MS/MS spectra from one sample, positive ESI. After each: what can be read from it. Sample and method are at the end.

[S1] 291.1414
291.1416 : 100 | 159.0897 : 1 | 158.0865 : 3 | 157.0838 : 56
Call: Best ion formula, uncertain: C11H24NaO7+. This ion alone may not settle the call. RT = 47 s.
Fragment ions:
157.0838 = C6H14NaO3+
291.1416 = precursor

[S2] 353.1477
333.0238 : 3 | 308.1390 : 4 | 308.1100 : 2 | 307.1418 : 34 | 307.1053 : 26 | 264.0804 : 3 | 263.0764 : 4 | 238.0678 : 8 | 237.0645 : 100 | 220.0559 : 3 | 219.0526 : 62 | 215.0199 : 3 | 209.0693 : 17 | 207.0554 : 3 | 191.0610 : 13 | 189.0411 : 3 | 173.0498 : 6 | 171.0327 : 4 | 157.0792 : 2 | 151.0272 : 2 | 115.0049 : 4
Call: Best ion formula, uncertain: C20H21N2O4+. RT = 47 s.
Fragment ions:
191.0610 = C13H7N2+
209.0693 = C13H9N2O+
237.0645 = C14H9N2O2+
307.1053 = C18H15N2O3+
307.1418 = C19H19N2O2+

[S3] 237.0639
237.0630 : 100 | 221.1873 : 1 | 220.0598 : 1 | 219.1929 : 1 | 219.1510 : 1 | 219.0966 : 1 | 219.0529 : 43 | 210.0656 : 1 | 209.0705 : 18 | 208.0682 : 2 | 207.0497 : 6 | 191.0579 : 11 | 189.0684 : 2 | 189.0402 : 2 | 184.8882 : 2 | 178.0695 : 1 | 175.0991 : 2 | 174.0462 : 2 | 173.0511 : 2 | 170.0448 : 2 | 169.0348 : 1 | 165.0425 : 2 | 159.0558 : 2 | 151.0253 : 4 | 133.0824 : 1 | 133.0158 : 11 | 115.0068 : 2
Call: Reads as metal adduct ion. RT = 48 s

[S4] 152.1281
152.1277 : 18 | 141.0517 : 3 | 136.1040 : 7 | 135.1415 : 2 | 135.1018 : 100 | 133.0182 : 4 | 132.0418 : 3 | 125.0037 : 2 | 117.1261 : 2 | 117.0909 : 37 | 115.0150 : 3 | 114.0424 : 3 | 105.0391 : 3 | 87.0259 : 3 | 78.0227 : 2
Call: Likely formula C6H14O3 ([M+NH4]+, ion C6H18NO3+). Class: Organooxygen compounds. RT = 50 s.
Ranked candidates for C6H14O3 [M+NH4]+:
0.17 1,1'-oxydi-2-propanol, CC(O)COCC(C)O
0.12 poly(propylene glycol) macromolecule, CC(O)COC(C)CO
0.07 3-(3-hydroxypropoxy)propan-1-ol, OCCCOCCCO
0.64 none of these
Fragment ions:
117.0909 = C6H13O2+
135.1018 = C6H15O3+
152.1277 = precursor

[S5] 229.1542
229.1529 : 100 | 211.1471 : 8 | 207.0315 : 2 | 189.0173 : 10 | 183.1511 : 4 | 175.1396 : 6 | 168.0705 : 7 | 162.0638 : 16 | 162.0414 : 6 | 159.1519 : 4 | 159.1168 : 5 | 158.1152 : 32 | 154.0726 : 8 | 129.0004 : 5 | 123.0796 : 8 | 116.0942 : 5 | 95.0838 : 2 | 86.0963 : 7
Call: Best ion formula, uncertain: C11H21N2O3+. RT = 53 s

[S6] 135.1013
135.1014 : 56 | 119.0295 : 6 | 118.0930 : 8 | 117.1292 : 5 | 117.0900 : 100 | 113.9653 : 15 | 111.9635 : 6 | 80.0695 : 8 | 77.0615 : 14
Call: Likely formula C6H14O3 ([M+H]+, ion C6H15O3+). Class: Organooxygen compounds. This scan alone may not settle the call. RT = 53 s.
Fragment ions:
77.0615 = C3H9O2+
117.0900 = C6H13O2+
135.1014 = precursor

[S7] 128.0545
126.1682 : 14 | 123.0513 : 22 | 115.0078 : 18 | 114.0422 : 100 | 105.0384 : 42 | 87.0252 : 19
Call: Best ion formula, uncertain: C6H10NS+. This scan alone may not settle the call. Much of the strong signal is not assigned to this ion. RT = 55 s

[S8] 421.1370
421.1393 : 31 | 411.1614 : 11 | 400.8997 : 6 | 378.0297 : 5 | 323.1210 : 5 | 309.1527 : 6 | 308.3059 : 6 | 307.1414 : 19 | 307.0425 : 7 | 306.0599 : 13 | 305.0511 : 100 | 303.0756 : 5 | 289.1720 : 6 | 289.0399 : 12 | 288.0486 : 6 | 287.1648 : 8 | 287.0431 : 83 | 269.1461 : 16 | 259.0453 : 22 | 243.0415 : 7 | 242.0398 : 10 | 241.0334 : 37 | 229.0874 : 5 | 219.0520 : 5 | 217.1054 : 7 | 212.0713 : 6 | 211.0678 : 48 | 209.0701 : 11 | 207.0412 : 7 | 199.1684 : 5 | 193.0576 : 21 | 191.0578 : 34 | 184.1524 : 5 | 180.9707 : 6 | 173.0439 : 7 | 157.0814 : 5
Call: Tentative formulas, best first: C18H21N4O8+ (92% of fragment height). RT = 59 s

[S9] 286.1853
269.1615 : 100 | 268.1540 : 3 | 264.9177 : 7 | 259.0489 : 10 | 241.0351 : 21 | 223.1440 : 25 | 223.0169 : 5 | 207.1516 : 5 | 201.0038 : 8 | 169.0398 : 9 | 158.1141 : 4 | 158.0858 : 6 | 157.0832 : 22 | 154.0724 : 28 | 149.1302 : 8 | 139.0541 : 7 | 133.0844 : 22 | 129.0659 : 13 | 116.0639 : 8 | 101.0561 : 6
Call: Ion formula C11H28NO7+; adduct and structure open. This scan alone may not settle the call. RT = 64 s.
Fragment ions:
133.0844 = C6H13O3+
154.0724 = C4H12NO5+
269.1615 = C11H25O7+

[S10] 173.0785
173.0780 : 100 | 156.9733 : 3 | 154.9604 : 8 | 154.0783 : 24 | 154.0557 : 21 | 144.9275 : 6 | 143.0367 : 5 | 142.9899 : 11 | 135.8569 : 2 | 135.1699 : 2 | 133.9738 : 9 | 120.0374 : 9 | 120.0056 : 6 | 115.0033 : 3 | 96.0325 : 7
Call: Best ion formula, uncertain: C6H14NaO4+. This ion alone may not settle the call. RT = 67 s

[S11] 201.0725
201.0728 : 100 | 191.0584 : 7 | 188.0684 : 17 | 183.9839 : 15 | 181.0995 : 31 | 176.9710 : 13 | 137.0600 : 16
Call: Reads as inorganic or metal-containing ion. This scan alone may not settle the call. RT = 67 s

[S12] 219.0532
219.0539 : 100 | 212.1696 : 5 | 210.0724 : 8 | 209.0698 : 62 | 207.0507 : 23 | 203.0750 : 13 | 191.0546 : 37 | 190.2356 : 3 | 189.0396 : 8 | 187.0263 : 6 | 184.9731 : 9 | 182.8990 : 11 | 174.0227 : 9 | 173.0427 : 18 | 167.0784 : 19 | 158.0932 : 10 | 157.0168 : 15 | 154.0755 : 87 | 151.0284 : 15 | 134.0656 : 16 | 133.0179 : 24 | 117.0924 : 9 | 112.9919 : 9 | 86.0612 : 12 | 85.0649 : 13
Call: Reads as calcium adduct ion (CaC7H15O5+). This scan alone may not settle the call. RT = 67 s

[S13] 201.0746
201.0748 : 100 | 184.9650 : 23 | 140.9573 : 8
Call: Reads as inorganic or metal-containing ion. This scan alone may not settle the call. RT = 70 s

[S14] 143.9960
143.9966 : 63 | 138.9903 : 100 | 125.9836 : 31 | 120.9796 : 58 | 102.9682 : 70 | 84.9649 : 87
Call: Reads as inorganic or metal-containing ion. RT = 71 s

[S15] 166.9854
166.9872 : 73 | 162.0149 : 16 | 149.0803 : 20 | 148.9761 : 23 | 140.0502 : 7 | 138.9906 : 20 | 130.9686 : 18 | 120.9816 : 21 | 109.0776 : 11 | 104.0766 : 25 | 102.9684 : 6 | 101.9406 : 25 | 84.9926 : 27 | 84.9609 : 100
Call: Reads as inorganic or metal-containing ion. This scan alone may not settle the call. RT = 73 s

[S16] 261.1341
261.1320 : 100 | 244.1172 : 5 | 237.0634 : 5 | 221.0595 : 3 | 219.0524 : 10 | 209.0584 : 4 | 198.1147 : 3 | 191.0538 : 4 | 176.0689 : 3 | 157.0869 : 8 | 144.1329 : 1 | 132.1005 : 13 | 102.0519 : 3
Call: Best ion formula, uncertain: C10H22NaO6+. This ion alone may not settle the call. RT = 75 s

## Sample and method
Species: Homo sapiens
Acquired on: maXis
Extract: ethanol-water 1:1
Clinical group: healthy
Method: C18 reverse phase, ESI positive, maXis
Material: facial skin swab
Dataset: Shiseido skin samples
